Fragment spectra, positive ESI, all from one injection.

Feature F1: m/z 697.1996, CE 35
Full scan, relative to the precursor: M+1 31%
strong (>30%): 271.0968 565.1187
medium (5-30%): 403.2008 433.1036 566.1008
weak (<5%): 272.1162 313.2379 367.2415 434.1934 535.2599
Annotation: Candidate ion formulas, none certain: C30H38N2O15P+ 0.09. It comes off at 2583 s.

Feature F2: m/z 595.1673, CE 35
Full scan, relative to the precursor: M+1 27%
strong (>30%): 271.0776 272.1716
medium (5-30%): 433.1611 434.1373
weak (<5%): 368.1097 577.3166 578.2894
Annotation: The ion is C27H31O15+. This scan alone may not settle the call. It comes off at 2584 s.

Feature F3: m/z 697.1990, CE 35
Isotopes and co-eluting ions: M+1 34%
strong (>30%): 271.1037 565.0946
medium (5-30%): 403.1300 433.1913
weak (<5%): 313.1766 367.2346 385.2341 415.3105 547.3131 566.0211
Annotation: Candidate ion formulas, none certain: C32H33N4O14+ 0.14. It comes off at 2585 s.

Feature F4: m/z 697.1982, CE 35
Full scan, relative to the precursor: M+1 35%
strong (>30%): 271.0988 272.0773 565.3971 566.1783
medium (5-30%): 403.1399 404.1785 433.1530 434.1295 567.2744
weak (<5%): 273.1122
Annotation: Ion formula probably C31H37O18+. This scan alone may not settle the call. It comes off at 2588 s.

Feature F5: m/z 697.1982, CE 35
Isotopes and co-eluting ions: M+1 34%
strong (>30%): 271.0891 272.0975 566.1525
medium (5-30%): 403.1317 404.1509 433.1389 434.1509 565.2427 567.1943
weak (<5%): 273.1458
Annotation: Ion formula probably C31H37O18+. This scan alone may not settle the call. It comes off at 2591 s.

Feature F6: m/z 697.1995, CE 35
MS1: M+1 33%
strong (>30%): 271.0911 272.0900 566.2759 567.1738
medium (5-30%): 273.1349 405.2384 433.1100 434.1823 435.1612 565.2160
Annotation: Ion formula probably C31H37O18+. This scan alone may not settle the call. It comes off at 2594 s.

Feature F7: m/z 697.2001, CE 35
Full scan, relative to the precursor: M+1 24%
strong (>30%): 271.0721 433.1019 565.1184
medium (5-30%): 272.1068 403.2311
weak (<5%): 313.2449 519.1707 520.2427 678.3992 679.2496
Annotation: Ion formula probably C31H37O18+. This scan alone may not settle the call. It comes off at 2608 s.

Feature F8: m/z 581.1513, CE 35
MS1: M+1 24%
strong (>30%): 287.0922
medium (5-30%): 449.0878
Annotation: Ion formula probably C26H29O15+. It comes off at 2624 s.
Fragment ions: 449.0878 C24H17O9+ | 287.0922 C16H15O5+

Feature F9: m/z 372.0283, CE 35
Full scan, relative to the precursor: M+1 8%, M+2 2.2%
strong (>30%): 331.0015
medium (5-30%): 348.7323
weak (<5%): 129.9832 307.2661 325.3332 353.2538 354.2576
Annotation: Candidate ion formulas, none certain: C16H10N3O6S+ 0.49. It comes off at 2625 s.

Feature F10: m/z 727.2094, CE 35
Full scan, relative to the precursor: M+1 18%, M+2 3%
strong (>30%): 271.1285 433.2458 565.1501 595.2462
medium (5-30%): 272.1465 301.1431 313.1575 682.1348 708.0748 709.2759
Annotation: Candidate ion formulas, none certain: C36H36N2NaO13+ 0.09. It comes off at 2632 s.

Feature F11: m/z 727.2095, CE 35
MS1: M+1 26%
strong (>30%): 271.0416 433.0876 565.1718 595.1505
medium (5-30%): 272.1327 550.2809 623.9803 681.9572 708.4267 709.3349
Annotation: Candidate ion formulas, none certain: C27H46NaO17P2+ 0.14. It comes off at 2635 s.

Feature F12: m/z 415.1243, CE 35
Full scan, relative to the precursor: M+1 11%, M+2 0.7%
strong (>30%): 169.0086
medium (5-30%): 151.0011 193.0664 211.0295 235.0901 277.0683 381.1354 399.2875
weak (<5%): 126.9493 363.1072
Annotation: Candidate ion formulas, none certain: C20H20FN4O3S+ 0.83. Under C20H20FN4O3S+: fragment formulas: 381.1354 C20H18FN4O3+, 193.0664 C11H10FO2+, 151.0011 C8H4FS+. It comes off at 2645 s.

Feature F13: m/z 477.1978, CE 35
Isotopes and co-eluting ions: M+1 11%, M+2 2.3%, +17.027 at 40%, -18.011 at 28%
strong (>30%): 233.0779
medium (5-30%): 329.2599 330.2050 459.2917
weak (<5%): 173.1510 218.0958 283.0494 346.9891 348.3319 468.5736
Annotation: No annotation. It comes off at 2648 s.

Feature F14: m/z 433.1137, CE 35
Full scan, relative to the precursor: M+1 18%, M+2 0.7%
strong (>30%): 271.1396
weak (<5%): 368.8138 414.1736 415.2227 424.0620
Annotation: Not annotated. It comes off at 2667 s.

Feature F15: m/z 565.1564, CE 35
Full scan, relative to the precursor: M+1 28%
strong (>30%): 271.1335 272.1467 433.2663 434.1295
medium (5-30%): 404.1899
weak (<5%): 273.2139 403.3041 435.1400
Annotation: Ion formula probably C26H29O14+. This scan alone may not settle the call. Some main peaks are unassigned, so the spectrum may be mixed. It comes off at 2702 s.

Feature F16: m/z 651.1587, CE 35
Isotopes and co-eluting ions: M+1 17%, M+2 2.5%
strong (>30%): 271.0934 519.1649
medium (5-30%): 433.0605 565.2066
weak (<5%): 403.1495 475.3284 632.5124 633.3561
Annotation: Candidate ion formulas, none certain: C21H37N2O17P2+ 0.08. It comes off at 2703 s.

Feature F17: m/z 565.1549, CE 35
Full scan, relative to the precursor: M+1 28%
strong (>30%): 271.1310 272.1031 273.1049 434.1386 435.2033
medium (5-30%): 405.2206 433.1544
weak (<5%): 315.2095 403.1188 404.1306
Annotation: Ion formula probably C26H29O14+. This scan alone may not settle the call. It comes off at 2704 s.

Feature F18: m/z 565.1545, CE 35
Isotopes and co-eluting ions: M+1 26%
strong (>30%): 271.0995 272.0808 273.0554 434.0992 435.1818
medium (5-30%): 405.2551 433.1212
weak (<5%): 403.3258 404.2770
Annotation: Ion formula probably C26H29O14+. This scan alone may not settle the call. Some main peaks are unassigned, so the spectrum may be mixed. It comes off at 2706 s.

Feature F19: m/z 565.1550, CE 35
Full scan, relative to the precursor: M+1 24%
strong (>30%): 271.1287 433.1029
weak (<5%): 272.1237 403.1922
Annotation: Ion formula probably C26H29O14+. This scan alone may not settle the call. Some main peaks are unassigned, so the spectrum may be mixed. It comes off at 2716 s.

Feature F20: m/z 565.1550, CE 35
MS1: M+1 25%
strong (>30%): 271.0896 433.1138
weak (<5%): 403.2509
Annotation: Ion formula probably C26H29O14+. This scan alone may not settle the call. Some main peaks are unassigned, so the spectrum may be mixed. It comes off at 2720 s.

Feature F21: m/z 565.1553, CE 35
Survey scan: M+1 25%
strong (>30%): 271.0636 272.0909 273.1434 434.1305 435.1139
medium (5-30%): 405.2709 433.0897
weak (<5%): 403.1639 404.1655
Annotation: The ion is C26H29O14+. This scan alone may not settle the call. It comes off at 2727 s.

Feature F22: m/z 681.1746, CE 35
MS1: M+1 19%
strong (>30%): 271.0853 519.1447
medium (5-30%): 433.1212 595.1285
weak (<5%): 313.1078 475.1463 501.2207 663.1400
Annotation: Candidate ion formulas, none certain: C22H38N2O20P+ 0.51. The first would be C22H37N2O20P as [M+H]+. Under C22H38N2O20P+: fragments: 595.1285 C19H32O19P+, 433.1212 C13H26N2O12P+, 271.0853 C11H16N2O4P+. It comes off at 2727 s.

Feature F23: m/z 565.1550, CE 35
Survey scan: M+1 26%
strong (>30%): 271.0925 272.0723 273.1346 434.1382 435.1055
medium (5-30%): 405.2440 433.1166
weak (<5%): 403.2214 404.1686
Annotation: Ion formula probably C26H29O14+. This scan alone may not settle the call. It comes off at 2729 s.

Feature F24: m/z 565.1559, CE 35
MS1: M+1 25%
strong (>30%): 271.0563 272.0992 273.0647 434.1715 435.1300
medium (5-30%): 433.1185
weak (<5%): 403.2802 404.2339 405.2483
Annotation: The ion is C26H29O14+. This scan alone may not settle the call. Some main peaks are unassigned, so the spectrum may be mixed. It comes off at 2732 s.

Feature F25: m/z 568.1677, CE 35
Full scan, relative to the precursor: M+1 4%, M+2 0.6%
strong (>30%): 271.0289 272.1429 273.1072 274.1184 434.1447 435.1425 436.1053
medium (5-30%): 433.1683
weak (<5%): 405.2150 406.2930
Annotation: Unassigned. It comes off at 2736 s.

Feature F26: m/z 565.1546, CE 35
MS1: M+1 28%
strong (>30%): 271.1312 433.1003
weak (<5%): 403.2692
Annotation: The ion is C26H29O14+. This scan alone may not settle the call. It comes off at 2744 s.

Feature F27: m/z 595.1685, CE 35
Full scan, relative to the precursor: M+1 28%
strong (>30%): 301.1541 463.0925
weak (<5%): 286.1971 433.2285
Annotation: Ion formula probably C27H31O15+. This scan alone may not settle the call. Some main peaks are unassigned, so the spectrum may be mixed. It comes off at 2744 s.

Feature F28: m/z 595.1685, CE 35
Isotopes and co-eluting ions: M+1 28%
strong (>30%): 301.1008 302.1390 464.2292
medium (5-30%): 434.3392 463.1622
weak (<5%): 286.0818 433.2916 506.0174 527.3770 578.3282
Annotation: Ion formula probably C27H31O15+. This scan alone may not settle the call. It comes off at 2745 s.

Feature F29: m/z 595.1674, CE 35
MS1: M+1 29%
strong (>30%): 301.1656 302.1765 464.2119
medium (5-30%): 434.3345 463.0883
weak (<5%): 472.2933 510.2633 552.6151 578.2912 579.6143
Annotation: The ion is C27H31O15+. This scan alone may not settle the call. Some main peaks are unassigned, so the spectrum may be mixed. It comes off at 2747 s.

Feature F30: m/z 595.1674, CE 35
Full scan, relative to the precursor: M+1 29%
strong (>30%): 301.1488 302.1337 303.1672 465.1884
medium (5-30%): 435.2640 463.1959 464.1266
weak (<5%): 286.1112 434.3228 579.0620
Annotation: The ion is C27H31O15+. This scan alone may not settle the call. Some main peaks are unassigned, so the spectrum may be mixed. It comes off at 2748 s.

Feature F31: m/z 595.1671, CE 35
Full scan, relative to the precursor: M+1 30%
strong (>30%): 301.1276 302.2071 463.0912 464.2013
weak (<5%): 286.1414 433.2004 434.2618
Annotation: The ion is C27H31O15+. This scan alone may not settle the call. It comes off at 2749 s.

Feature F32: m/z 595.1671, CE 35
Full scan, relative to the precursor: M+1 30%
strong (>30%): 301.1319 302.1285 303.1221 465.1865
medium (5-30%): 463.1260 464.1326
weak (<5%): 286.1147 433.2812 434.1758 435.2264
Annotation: The ion is C27H31O15+. This scan alone may not settle the call. It comes off at 2749 s.

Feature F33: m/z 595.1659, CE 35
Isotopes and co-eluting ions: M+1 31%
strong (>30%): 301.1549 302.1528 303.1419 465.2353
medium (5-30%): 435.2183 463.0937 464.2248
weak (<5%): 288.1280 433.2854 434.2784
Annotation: The ion is C27H31O15+. This scan alone may not settle the call. Some main peaks are unassigned, so the spectrum may be mixed. It comes off at 2751 s.

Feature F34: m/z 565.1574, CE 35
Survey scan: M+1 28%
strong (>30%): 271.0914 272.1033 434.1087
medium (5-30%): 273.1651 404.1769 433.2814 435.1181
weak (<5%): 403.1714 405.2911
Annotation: Candidate ion formulas, none certain: C30H26N2NaO8+ 0.09. It comes off at 2757 s.

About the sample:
Listed for the study as a whole: Petroselinum crispum, blank sample
Acquired on: LTQ-FT (Thermo Fisher Scientific)
Run details: treatment: cultivation shelf grown, 34S labeled; cultivar: Paramount; tissue: root
Study: LC-MS analysis of parsley
